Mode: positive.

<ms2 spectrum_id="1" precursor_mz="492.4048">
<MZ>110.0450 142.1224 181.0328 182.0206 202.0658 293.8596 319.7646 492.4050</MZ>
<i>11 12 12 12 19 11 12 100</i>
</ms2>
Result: Best ion formula, uncertain: C30H54NO4+. This scan alone may not settle the call. Eluted at 324 s. CE 23.

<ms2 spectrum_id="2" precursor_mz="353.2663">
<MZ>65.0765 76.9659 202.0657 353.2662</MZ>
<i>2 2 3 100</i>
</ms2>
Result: Likely siloxane background ion. This scan alone may not settle the call. Estimated probability 0.93. Eluted at 325 s. CE 23.

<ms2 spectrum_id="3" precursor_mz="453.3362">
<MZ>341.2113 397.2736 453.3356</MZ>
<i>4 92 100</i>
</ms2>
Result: Tentatively 1,2-bis(3,5-ditert-butyl-4-hydroxyphenyl)ethanone, CC(C)(C)c1cc(CC(=O)c2cc(C(C)(C)C)c(O)c(C(C)(C)C)c2)cc(C(C)(C)C)c1O (C30H44O3, [M+H]+). Estimated probability 0.55. Eluted at 325 s. CE 23.
Peaks: 397.2736 C26H37O3+ | 453.3356 C30H45O3+ precursor
Chance of each structure for C30H44O3 [M+H]+: 1,2-bis(3,5-ditert-butyl-4-hydroxyphenyl)ethanone, CC(C)(C)c1cc(CC(=O)c2cc(C(C)(C)C)c(O)c(C(C)(C)C)c2)cc(C(C)(C)C)c1O (0.55) | other (0.45)

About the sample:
Organism: Homo sapiens
Instrument: Thermo Orbitrap Exploris 240
Run details: treatment: HCMV infection (TB40/E-GFP); material: cultured fibroblast cells; strain: HFF-hTERT fibroblasts; time: 48 hours post infection
Dataset: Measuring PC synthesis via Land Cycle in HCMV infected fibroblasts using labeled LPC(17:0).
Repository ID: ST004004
